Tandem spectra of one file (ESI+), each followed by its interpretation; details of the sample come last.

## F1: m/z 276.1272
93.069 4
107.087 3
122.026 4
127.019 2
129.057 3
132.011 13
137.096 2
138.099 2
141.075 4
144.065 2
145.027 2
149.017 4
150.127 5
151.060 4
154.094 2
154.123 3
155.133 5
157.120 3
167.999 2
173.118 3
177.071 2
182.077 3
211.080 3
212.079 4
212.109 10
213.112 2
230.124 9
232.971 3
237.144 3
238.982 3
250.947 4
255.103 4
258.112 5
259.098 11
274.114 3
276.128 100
Neutral losses: CH2O2 + H2O to 212.109. Small ions: 144.065 C6H10NO3+. Ranked ion formulas (unconfirmed): C12H22NO4S+ (45% of fragment height). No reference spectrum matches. RT = 242 s

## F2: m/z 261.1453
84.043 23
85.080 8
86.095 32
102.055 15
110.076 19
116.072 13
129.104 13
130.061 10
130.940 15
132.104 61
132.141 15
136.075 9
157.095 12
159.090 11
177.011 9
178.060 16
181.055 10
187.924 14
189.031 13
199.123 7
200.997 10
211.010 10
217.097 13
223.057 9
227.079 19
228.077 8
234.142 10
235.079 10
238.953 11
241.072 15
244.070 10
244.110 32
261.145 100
Neutral losses: C5H7NO3 to 132.104, C5H8O4 to 129.104. Ion formula C11H21N2O5+; adduct and structure open. This scan alone may not settle the call. RT = 182 s

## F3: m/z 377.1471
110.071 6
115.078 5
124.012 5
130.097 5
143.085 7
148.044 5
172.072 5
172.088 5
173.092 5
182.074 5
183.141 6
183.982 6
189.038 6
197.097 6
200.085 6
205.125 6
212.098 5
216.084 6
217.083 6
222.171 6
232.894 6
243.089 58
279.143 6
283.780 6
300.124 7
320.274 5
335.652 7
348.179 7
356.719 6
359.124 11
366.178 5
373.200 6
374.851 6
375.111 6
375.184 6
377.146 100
Tentatively Riboflavin, Cc1cc2nc3c(=O)[nH]c(=O)nc-3n(CC(O)C(O)C(O)CO)c2cc1C (C17H20N4O6, [M+H]+). Class: Pteridines and derivatives. RT = 228 s.
Chance of each structure for C17H20N4O6 [M+H]+: Riboflavin, Cc1cc2nc3c(=O)[nH]c(=O)nc-3n(CC(O)C(O)C(O)CO)c2cc1C: 58% | Cc1ccc2c(nc3c(=O)[nH]c(=O)nc-3n2CC(O)C(O)C(O)CO)c1C: 6% | other: 36%

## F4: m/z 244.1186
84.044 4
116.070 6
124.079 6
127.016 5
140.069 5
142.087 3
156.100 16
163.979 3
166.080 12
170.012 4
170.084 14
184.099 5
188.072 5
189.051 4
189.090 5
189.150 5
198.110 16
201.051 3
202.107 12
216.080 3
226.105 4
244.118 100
Neutral losses: C2H2O to 202.107. Peaks explained: 202.107 C9H16NO4+, 140.069 C7H10NO2+, 116.070 C5H10NO2+. Best ion formula, uncertain: C11H18NO5+. RT = 251 s

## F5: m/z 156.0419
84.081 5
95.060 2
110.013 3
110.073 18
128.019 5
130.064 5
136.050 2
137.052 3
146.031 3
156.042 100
Best ion formula, uncertain: C5H11KNO2+. Another ion of the same compound would help confirm this. RT = 19 s

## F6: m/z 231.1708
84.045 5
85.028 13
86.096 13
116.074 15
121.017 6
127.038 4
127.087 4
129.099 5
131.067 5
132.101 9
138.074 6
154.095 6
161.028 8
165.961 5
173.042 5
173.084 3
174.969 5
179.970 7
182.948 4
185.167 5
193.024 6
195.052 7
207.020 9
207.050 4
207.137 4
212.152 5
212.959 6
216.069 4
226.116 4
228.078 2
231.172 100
Best ion formula, uncertain: C11H23N2O3+. RT = 184 s

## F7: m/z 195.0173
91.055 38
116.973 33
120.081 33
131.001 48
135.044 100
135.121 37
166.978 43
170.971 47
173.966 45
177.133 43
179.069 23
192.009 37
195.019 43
Neutral losses: CH2O2 + H2O to 131.001. No confident formula. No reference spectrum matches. RT = 256 s

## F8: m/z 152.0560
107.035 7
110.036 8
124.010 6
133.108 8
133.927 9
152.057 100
Neutral losses: CH3NO to 107.035. Best ion formula, uncertain: C5H6N5O+. RT = 37 s

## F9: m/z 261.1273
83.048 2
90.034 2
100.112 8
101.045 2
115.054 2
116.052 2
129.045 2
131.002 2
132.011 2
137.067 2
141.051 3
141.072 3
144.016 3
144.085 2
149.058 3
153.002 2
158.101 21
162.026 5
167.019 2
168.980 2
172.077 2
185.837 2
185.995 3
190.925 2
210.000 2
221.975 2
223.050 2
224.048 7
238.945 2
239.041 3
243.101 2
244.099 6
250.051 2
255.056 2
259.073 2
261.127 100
Assigned ions: 244.099 C11H18NO3S+, 144.085 C7H14NS+, 129.045 C8H5N2+, 116.052 C5H10NS+, 100.112 C6H14N+, 90.034 C6H4N+. Best ion formula, uncertain: C11H21N2O3S+. RT = 272 s

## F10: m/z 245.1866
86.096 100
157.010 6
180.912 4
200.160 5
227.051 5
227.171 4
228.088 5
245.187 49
Likely formula C12H24N2O3 ([M+H]+, ion C12H25N2O3+). Class: Carboxylic acids and derivatives. RT = 224 s

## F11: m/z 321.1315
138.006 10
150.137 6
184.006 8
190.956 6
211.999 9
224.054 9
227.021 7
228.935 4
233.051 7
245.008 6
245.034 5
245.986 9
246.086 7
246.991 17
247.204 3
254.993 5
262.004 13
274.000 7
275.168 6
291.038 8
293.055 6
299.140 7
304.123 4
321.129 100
Ion formula C15H22NaO6+; adduct and structure open. Another ion of the same compound would help confirm this. RT = 261 s

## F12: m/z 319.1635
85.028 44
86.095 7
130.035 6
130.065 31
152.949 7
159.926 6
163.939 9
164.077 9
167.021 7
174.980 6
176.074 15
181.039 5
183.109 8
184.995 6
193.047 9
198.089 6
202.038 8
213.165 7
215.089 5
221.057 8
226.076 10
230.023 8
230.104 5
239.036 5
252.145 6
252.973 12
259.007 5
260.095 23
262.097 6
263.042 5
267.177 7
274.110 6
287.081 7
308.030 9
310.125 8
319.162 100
Best ion formula, uncertain: C17H23N2O4+. This scan alone may not settle the call. RT = 235 s

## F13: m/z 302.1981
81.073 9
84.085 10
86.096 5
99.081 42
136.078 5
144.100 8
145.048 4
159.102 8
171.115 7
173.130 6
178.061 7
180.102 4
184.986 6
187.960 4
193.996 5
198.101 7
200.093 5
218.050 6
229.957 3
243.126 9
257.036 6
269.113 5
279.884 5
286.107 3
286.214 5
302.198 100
Best ion formula, uncertain: C15H28NO5+. This scan alone may not settle the call. RT = 230 s

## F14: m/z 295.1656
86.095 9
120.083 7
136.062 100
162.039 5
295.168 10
Likely formula C15H22N2O4 ([M+H]+, ion C15H23N2O4+). Class: Carboxylic acids and derivatives. This scan alone may not settle the call. RT = 193 s

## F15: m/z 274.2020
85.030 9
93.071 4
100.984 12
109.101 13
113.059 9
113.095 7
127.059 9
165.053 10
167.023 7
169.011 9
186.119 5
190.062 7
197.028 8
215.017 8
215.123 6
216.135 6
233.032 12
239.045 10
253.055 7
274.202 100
Best ion formula, uncertain: C14H28NO4+. This scan alone may not settle the call. RT = 273 s

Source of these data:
Organism: Mus musculus
Instrument: Bruker impact HD (Q-TOF)
Sample: time: embryonic day 17.5; material: fetal liver
Title: Maternal and fetal metabolites during MIA (mouse) Streptomycin/control E17.5
Keywords: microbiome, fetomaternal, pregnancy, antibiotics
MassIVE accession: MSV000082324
